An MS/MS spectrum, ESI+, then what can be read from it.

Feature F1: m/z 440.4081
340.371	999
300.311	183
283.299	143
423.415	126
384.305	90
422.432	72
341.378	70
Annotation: Ion formula probably C27H54NO3+. A better scan would help confirm this. Eluted at 43.5 min.

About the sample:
Species: Homo sapiens
Mass spectrometer: LTQ Orbitrap Velos
Sample metadata: extract: MPLEx chloroform phase (lipids); method: lipidomics, positive mode, HSS T3 column, LTQ Orbitrap Velos; material: primary human microvascular endothelial cells; time: 12 h; treatment: icMERS-CoV infection
Data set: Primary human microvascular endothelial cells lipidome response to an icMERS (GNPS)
